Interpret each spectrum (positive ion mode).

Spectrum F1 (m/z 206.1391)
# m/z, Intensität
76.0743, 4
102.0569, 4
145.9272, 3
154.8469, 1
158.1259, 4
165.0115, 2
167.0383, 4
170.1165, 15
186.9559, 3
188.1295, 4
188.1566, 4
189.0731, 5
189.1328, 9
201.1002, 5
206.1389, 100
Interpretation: Tentatively Dexpanthenol, CC(C)(CO)C(O)C(=O)NCCCO or a related isomer (C9H19NO4, [M+H]+). RT 2.2 min.

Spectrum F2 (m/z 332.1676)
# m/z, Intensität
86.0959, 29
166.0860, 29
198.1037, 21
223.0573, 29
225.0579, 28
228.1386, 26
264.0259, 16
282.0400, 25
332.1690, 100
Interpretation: Best ion formula, uncertain: C13H27NNaO7+. Another ion of the same compound would help confirm this. RT 2.2 min.

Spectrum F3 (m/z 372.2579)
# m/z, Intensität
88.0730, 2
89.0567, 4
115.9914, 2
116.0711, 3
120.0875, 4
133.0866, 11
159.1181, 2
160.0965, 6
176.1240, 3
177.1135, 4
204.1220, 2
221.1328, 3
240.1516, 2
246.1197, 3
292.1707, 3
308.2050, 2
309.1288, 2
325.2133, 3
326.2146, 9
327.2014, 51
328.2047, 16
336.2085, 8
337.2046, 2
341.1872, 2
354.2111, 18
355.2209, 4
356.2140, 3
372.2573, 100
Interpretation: Best ion formula, uncertain: C16H38NO8+. The call may need more than this one scan. (p = 0.58). RT 2.2 min.
Possible structures for C16H34O8 [M+NH4]+ (probability): CCOCCOCCOCCOCCOCCOCCOCCO (0.29); none of these (0.71)
Peak formulas, by exact mass: 133.0866 = C6H13O3+; 159.1181 = C12H15+; 160.0965 = C7H14NO3+; 177.1135 = C8H17O4+; 204.1220 = C9H18NO4+; 308.2050 = C14H30NO6+ loss of C2H8O2; 326.2146 = C14H32NO7+ loss of C2H6O; 327.2014 = C14H31O8+ loss of C2H7N; 372.2573 = C16H38NO8+ (precursor)

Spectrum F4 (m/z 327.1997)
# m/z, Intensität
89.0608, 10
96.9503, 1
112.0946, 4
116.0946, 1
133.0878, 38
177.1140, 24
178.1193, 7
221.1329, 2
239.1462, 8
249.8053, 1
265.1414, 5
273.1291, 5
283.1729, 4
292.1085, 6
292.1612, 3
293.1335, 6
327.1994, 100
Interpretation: Ion formula C14H31O8+; adduct and structure open. A better scan would help confirm this. RT 2.2 min.

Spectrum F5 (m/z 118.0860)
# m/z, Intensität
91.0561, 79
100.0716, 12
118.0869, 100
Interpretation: Best ion formula, uncertain: C5H12NO2+. A better scan would help confirm this. RT 2.2 min.

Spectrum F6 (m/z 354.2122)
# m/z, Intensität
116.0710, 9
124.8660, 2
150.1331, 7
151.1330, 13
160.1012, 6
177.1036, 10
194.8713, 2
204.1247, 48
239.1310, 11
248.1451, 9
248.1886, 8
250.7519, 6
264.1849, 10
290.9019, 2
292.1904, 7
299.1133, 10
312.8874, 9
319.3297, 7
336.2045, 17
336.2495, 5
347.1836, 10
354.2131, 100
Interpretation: Ion formula C15H32NO8+; adduct and structure open. A better scan would help confirm this. RT 2.3 min.

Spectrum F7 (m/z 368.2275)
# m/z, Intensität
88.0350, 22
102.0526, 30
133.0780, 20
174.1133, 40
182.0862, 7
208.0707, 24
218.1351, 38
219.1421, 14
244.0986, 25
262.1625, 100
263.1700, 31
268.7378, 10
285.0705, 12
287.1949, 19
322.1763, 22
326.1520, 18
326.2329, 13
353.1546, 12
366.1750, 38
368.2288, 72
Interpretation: Best ion formula, uncertain: C16H34NO8+. Another ion of the same compound would help confirm this. RT 2.4 min.

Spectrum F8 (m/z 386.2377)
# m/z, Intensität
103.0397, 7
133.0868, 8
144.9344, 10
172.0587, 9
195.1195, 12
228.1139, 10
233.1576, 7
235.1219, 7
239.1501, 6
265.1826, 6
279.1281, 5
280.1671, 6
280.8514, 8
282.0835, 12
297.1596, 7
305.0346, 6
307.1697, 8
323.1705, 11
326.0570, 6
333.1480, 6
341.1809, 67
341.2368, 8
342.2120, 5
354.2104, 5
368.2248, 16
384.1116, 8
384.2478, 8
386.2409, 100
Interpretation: Best ion formula, uncertain: C20H33N3NaO3+. A better scan would help confirm this. (p = 0.69). RT 2.4 min.
Peak formulas, by exact mass: 103.0397 = C4H7O3+; 239.1501 = C14H20N2Na+; 297.1596 = C16H22N2NaO2+ loss of C4H11NO; 341.1809 = C18H26N2NaO3+ loss of C2H7N; 342.2120 = C18H29N3NaO2+ loss of C2H4O; 386.2409 = C20H33N3NaO3+ (precursor)

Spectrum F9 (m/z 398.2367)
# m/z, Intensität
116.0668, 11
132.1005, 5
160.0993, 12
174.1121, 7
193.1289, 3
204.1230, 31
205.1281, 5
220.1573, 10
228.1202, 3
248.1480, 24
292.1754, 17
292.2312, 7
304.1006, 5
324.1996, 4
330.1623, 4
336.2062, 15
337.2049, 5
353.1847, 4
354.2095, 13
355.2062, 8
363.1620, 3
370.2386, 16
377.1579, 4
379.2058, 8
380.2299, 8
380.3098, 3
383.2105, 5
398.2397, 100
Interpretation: Ion formula C17H36NO9+; adduct and structure open. A better scan would help confirm this. RT 2.4 min.

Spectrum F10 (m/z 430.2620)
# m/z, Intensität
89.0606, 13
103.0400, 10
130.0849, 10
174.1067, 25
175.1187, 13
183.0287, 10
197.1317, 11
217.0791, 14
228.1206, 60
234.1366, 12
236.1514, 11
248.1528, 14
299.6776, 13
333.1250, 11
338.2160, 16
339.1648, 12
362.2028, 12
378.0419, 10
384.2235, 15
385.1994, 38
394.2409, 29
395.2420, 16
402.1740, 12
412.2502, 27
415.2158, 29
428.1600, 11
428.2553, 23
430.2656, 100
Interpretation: Precursor loses H2O to 412.2502, 2 H2O to 394.2409, C2H6O to 384.2235, C5H8 to 362.2028. Fragments with one fitting formula: 89.0606 C4H9O2+. Possible markers: 89.0606 (polyethylene glycol unit). RT 2.4 min.

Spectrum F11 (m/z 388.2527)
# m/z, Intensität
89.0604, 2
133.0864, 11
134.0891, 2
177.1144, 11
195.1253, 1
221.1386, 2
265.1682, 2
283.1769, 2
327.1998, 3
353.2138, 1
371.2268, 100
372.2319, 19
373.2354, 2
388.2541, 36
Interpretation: Likely Octaethylene glycol, OCCOCCOCCOCCOCCOCCOCCOCCO (C16H34O9, [M+NH4]+). Likely class: Organooxygen compounds. (p = 0.89). RT 2.4 min.
Possible structures for C16H34O9 [M+NH4]+ (probability): Octaethylene glycol, OCCOCCOCCOCCOCCOCCOCCOCCO (0.89); none of these (0.11)
Peak formulas, by exact mass: 133.0864 = C6H13O3+; 371.2268 = C16H35O9+ loss of NH3; 388.2541 = C16H38NO9+ (precursor)

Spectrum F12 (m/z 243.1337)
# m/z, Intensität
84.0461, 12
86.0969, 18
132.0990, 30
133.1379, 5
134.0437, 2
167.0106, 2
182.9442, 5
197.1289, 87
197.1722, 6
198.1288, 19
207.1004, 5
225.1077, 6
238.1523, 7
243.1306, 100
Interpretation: Likely formula C11H18N2O4 ([M+H]+, ion C11H19N2O4+). Likely class: Carboxylic acids and derivatives. A better scan would help confirm this. (p = 0.88). RT 2.4 min.
Possible structures for C11H18N2O4 [M+H]+ (probability): Pyroglutamylleucine, CC(C)CC(NC(=O)C1CCC(=O)N1)C(=O)O (0.36); PyroglutamylIsoleucine, CCC(C)C(NC(=O)C1CCC(=O)N1)C(=O)O (0.17); 2-[(5-oxopyrrolidine-2-carbonyl)amino]hexanoic acid, CCCCC(NC(=O)C1CCC(=O)N1)C(=O)O (0.10); none of these (0.37)
Peak formulas, by exact mass: 84.0461 = C4H6NO+; 86.0969 = C5H12N+; 197.1289 = C10H17N2O2+ loss of CH2O2

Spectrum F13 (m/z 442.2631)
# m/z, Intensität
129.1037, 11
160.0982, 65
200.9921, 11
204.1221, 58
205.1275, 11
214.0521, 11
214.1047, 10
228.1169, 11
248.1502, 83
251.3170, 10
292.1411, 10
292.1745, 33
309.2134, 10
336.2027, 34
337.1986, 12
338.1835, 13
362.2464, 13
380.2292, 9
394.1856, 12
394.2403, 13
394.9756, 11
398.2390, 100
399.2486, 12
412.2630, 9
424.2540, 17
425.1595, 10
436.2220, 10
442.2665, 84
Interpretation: Likely formula C19H39NO10 ([M+H]+, ion C19H40NO10+). A better scan would help confirm this. (p = 0.78). RT 2.5 min.
Possible structures for C19H39NO10 [M+H]+ (probability): O=CN(CCOCCOCCOCCO)CCOCCOCCOCCOCCO (in silico) (0.13); none of these (0.87)
Peak formulas, by exact mass: 160.0982 = C7H14NO3+; 204.1221 = C9H18NO4+; 214.1047 = C10H16NO4+; 248.1502 = C11H22NO5+; 292.1745 = C13H26NO6+; 336.2027 = C15H30NO7+; 338.1835 = C14H28NO8+; 380.2292 = C17H34NO8+ loss of C2H6O2; 394.2403 = C18H36NO8+ loss of CH4O2; 398.2390 = C17H36NO9+ loss of C2H4O; 424.2540 = C19H38NO9+ loss of H2O; 442.2665 = C19H40NO10+ (precursor)

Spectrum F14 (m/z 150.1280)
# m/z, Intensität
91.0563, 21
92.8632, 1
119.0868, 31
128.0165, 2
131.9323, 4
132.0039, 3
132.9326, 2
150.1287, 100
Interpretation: Ion formula C10H16N+; adduct and structure open. Likely class: Benzene and substituted derivatives. A better scan would help confirm this. (p = 0.98). RT 2.5 min.
Peak formulas, by exact mass: 119.0868 = C9H11+ loss of CH5N; 150.1287 = C10H16N+ (precursor)

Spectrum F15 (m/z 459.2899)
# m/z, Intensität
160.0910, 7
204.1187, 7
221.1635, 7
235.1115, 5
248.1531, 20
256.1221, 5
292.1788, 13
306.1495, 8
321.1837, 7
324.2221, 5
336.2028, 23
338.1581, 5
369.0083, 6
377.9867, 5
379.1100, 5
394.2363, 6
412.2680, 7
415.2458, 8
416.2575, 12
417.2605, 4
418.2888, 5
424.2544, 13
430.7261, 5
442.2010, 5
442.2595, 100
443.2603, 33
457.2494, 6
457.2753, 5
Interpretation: Best ion formula, uncertain: C19H43N2O10+. Another ion of the same compound would help confirm this. (p = 0.81). RT 2.5 min.
Peak formulas, by exact mass: 221.1635 = C13H21N2O+; 235.1115 = C17H15O+; 424.2544 = C19H38NO9+ loss of H2O + NH3; 442.2595 = C19H40NO10+ loss of NH3

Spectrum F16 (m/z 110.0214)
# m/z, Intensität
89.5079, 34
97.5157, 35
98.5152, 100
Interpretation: Likely magnesium adduct ion: MgC2H4N3O+. A better scan would help confirm this. (p = 0.88). RT 2.5 min.

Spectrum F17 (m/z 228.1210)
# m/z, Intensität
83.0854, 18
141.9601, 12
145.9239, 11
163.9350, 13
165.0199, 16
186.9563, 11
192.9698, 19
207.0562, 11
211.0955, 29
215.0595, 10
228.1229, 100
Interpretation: Best ion formula, uncertain: C9H19NNaO4+. Another ion of the same compound would help confirm this. RT 2.6 min.

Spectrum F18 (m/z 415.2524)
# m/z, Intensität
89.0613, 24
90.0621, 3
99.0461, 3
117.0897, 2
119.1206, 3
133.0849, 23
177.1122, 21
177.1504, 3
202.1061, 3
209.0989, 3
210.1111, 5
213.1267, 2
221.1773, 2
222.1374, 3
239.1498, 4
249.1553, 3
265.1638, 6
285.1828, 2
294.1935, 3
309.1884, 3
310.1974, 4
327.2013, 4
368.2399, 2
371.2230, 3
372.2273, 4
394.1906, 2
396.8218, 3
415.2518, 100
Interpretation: Likely Nonaethylene glycol, OCCOCCOCCOCCOCCOCCOCCOCCOCCO (C18H38O10, [M+H]+). Likely class: Organooxygen compounds. (p = 0.79). RT 2.6 min.
Possible structures for C18H38O10 [M+H]+ (probability): Nonaethylene glycol, OCCOCCOCCOCCOCCOCCOCCOCCOCCO (0.79); OCCOCCOCCOCC(COCCO)COCCOCCOCCO (0.08); OCCOCCOCCOCCOCCOCC(O)CCC(CO)(CO)CO (0.04); none of these (0.09)
Peak formulas, by exact mass: 89.0613 = C4H9O2+; 117.0897 = C6H13O2+; 133.0849 = C6H13O3+; 177.1122 = C8H17O4+; 177.1504 = C9H21O3+; 213.1267 = C15H17O+; 239.1498 = C10H23O6+; 265.1638 = C12H25O6+; 309.1884 = C14H29O7+; 327.2013 = C14H31O8+ loss of C4H8O2; 371.2230 = C16H35O9+ loss of C2H4O

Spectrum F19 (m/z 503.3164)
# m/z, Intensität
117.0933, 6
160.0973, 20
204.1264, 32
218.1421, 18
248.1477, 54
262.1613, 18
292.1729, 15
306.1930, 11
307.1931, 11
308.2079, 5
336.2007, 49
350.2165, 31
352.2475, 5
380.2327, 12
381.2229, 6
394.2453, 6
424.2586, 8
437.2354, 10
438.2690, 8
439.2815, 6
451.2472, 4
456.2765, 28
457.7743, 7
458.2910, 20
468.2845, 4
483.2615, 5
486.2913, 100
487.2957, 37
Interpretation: Precursor loses NH3 to 486.2913, CH3NO to 458.2910. Formula candidates: C27H43N4O5+ 0.12. RT 2.6 min.

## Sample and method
Source: Homo sapiens
Mass spectrometer: maXis
Preparation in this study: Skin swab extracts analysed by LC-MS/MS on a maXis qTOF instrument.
Sample metadata: material: skin swab extract
Dataset: skin swabs
